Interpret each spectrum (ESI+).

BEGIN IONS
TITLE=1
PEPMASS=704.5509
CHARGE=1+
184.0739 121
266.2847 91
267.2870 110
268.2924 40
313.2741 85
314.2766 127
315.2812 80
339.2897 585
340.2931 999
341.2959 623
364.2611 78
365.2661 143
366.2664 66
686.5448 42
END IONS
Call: Tentative composition C39H77NO7P+. What was isolated is the M+2 isotope of that ion. Retention time: 1312 s.

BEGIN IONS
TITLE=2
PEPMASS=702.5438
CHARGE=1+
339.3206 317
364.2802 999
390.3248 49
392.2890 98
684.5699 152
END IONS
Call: Tentative composition C39H77NO7P+. This scan alone may not settle the call. Retention time: 1317 s.

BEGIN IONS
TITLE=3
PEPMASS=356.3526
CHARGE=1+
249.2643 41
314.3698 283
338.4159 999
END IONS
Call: Composition C22H46NO2+; not identified further. Some main peaks are unassigned, so the spectrum may be mixed. Retention time: 1311 s.

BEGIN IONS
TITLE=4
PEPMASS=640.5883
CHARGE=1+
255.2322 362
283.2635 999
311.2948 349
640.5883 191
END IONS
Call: Tentative composition C39H78NO5+. Retention time: 1305 s.

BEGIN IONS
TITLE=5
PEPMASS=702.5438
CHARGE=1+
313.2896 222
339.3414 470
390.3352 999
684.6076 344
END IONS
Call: Tentative composition C39H77NO7P+. This scan alone may not settle the call. Retention time: 1308 s.

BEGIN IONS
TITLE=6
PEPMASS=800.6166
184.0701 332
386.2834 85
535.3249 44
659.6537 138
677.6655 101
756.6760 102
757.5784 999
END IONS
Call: Tentative composition C45H87NO8P+. Retention time: 1307 s.

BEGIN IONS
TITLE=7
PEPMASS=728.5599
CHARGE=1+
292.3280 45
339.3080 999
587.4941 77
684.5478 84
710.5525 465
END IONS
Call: Tentative composition C41H79NO7P+. This scan alone may not settle the call. Retention time: 1315 s.

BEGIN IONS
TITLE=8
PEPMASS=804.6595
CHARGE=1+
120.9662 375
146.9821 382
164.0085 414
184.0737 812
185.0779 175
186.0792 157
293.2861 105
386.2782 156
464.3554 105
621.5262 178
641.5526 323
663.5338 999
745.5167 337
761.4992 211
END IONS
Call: No confident formula. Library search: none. Retention time: 1303 s.

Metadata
Organism: Homo sapiens
Acquired on: LTQ Orbitrap Velos
Treatment: viral protein E plasmid
Material: cells
Time: 48 h
Strain: HEK293T
Title: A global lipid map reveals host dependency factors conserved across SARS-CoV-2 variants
